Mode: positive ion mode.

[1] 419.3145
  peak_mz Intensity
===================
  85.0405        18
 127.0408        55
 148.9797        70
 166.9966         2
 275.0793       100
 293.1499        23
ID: Ion formula C26H43O4+; adduct and structure open. A better scan would help confirm this. Much of the strong signal is not assigned to this ion. Retention 874 s.

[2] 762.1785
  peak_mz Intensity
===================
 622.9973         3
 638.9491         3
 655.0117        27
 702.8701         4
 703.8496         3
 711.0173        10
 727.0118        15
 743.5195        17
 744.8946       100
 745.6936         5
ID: Likely siloxane background ion. A better scan would help confirm this. Retention 876 s.

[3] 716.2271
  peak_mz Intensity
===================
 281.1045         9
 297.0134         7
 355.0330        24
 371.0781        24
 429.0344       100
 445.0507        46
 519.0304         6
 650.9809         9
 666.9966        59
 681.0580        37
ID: Likely siloxane background ion. A better scan would help confirm this. Retention 892 s.

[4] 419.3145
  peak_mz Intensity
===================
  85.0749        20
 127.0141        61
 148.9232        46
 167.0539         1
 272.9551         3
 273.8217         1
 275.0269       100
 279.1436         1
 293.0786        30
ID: Tentative composition C26H43O4+. A better scan would help confirm this. Much of the strong signal is not assigned to this ion. Retention 911 s.

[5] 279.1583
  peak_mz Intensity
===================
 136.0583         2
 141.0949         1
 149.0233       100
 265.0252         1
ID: C16H23O4+; most likely C16H22O4 as [M+H]+. No structure assigned. Class: Benzene and substituted derivatives. Retention 912 s.
Assigned peaks: 149.0233 = C8H5O3+
Ranked candidates for C16H22O4 [M+H]+: Dibutyl phthalate, CCCCOC(=O)c1ccccc1C(=O)OCCCC: 27%; Diisobutyl phthalate, CC(C)COC(=O)c1ccccc1C(=O)OCC(C)C: 6%; Octyl hydrogen phthalate, CCCCCCCCOC(=O)c1ccccc1C(=O)O: 6%; not listed: 61%

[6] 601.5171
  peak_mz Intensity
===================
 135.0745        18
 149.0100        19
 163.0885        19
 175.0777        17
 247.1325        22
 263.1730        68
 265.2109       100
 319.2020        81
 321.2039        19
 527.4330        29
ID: Tentative composition C39H69O4+. A better scan would help confirm this. Much of the strong signal is not assigned to this ion. Retention 916 s.

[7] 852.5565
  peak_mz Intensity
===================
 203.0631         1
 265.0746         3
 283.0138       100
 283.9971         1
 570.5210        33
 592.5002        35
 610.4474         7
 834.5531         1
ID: Tentative composition C43H83NO13P+. Another ion of the same compound would help confirm this. Retention 925 s.
Assigned peaks: 283.0138 = C15H8O4P+

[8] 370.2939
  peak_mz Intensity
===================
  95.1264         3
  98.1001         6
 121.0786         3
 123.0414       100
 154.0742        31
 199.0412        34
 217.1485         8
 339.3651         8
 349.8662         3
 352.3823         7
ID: Tentative composition C21H40NO4+. A better scan would help confirm this. Much of the strong signal is not assigned to this ion. Retention 934 s.

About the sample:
Species: Homo sapiens
Acquired on: LTQ Velos ETD
Sample: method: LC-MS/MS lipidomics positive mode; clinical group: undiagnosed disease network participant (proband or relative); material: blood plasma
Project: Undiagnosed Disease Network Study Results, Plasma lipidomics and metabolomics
